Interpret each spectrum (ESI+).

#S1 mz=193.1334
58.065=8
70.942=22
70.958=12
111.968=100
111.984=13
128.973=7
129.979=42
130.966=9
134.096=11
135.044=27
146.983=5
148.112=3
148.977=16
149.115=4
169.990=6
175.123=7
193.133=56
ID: Ion formula probably C11H17N2O+. A better scan would help confirm this. Much of the strong signal is not assigned to this ion. Retention 634 s.

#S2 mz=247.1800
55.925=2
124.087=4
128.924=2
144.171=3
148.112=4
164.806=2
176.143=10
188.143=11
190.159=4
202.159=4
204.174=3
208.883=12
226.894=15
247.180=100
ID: Ion formula probably C15H23N2O+. A better scan would help confirm this. Retention 635 s.

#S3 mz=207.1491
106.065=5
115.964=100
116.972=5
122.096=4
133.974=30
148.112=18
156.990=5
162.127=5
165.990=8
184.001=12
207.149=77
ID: Ion formula probably C12H19N2O+. The call may need more than this one scan. Much of the strong signal is not assigned to this ion. Retention 635 s.

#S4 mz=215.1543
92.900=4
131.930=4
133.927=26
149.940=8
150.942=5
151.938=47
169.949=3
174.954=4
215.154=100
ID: Reads as inorganic or metal-containing ion. Estimated probability 0.80. Retention 637 s.

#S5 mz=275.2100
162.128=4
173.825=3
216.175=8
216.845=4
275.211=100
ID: Ion formula probably C17H27N2O+. A better scan would help confirm this. Estimated probability 0.83. Retention 638 s.
Peak formulas, by exact mass: 162.128 C11H16N+; 216.175 C15H22N+ loss of C2H5NO; 275.211 C17H27N2O+ (precursor)

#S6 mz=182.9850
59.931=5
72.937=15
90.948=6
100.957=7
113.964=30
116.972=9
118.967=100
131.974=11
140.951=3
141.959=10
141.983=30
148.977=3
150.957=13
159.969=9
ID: Reads as inorganic or metal-containing ion. Estimated probability 0.80. Retention 638 s.

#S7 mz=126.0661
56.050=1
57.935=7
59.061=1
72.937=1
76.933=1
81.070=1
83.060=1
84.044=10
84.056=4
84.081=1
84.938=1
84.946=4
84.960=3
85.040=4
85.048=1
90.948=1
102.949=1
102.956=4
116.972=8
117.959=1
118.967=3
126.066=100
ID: Composition C5H8N3O+; not identified further. Retention 639 s.

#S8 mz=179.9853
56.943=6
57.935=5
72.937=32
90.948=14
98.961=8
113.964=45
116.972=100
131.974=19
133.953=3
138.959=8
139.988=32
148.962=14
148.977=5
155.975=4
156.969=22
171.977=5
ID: Reads as iron adduct ion (FeC5H6N3O+). Estimated probability 0.97. Retention 639 s.

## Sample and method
Acquired on: Q Exactive
Sample metadata: run type: blank; method: C18 reversed-phase UHPLC, Q Exactive, positive mode
Dataset: SEED - Rat Cecum
Tags: SEED, CMI, rat, cecum
Repository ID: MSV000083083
